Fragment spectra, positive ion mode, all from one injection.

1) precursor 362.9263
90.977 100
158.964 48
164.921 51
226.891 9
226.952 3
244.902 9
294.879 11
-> Reads as inorganic or metal-containing ion. RT = 1.8 min

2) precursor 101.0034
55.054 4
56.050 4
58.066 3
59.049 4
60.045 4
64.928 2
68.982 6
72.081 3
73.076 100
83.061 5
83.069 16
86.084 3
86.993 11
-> Ion formula C2H6NaOS+; adduct and structure open. This ion alone may not settle the call. RT = 1.8 min

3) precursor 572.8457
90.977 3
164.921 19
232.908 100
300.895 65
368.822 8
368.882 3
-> Reads as inorganic or metal-containing ion. RT = 1.8 min

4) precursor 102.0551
56.050 22 C3H6N+ loss of CH2O2
58.065 2
74.024 100 C2H4NO2+ loss of C2H4
74.060 51 C3H8NO+ loss of CO
84.045 27 C4H6NO+ loss of H2O
85.029 7 C4H5O2+ loss of NH3
102.055 49 precursor
-> [M+H]+ of C4H7NO2, probably Homoserine lactone, NC1CCOC1=O. RT = 1.8 min.
Structure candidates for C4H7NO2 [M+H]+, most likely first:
  Homoserine lactone, NC1CCOC1=O, p=0.76
  none of these, p=0.24

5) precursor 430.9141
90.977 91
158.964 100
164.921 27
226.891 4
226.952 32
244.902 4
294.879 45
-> Reads as salt cluster ion (C6H6O12Na7+). RT = 1.8 min

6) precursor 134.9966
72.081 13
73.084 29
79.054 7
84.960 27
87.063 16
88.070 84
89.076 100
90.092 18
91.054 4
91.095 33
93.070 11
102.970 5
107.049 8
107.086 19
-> Reads as inorganic or metal-containing ion. This scan alone may not settle the call. RT = 1.9 min

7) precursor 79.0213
61.011 21 C2H5S+ loss of H2O
62.019 5
62.990 2
63.998 62
79.021 100 precursor
-> Best structure, with high confidence: Dimethyl sulfoxide, C[S+](C)[O-] (C2H6OS, [M+H]+). RT = 1.9 min.
Structure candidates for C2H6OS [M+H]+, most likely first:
  Dimethyl sulfoxide, C[S+](C)[O-], p=0.90
  none of these, p=0.10

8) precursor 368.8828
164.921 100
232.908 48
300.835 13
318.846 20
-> Reads as inorganic or metal-containing ion. RT = 1.9 min

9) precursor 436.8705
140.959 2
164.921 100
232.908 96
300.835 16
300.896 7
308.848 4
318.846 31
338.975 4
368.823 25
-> Reads as inorganic or metal-containing ion. RT = 1.9 min

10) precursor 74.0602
56.050 100 C3H6N+ loss of H2O
74.060 27 precursor
-> Likely formula C3H7NO ([M+H]+, ion C3H8NO+). RT = 1.9 min.
Structure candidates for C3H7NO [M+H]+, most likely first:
  Aminoacetone, CC(=O)CN, p=0.24
  Acetone oxime, CC(C)=NO, p=0.06
  N-Methylacetamide, CNC(C)=O, p=0.03
  3-Aminopropanal, NCCC=O, p=0.03
  none of these, p=0.64

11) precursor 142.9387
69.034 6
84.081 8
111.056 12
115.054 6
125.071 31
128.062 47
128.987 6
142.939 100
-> No confident match or formula. RT = 1.9 min

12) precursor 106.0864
58.065 20 C3H8N+ loss of CH4O2
60.045 48 C2H6NO+ loss of C2H6O
62.060 2
70.065 73 C4H8N+ loss of 2 H2O
87.064 4
88.039 8
88.076 100 C4H10NO+ loss of H2O
89.084 4
106.086 100 precursor
-> [M+H]+ of C4H11NO2, probably Diethanolamine, OCCNCCO. RT = 1.9 min.
Structure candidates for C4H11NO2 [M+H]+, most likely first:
  Diethanolamine, OCCNCCO, p=0.90
  none of these, p=0.10

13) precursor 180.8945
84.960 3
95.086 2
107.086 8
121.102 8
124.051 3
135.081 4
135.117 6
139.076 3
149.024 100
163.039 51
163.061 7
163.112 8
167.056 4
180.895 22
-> Reads as inorganic or metal-containing ion. This scan alone may not settle the call. RT = 1.9 min

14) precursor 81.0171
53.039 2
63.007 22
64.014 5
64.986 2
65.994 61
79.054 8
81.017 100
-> Neutral losses: H2O to 63.007. RT = 1.9 min

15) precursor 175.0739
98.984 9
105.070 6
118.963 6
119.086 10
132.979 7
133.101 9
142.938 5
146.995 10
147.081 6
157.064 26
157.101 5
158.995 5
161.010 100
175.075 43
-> Likely formula C11H10O2 ([M+H]+, ion C11H11O2+). RT = 1.9 min

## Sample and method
Instrument: Q Exactive HF
Study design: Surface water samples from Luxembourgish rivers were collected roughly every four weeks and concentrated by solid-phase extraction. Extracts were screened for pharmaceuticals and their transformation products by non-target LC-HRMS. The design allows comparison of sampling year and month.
Method: LC-HRMS Q Exactive HF, positive mode
Material: river surface water
Extract: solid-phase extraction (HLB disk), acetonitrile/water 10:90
Setting: river, Luxembourg monitoring
Study: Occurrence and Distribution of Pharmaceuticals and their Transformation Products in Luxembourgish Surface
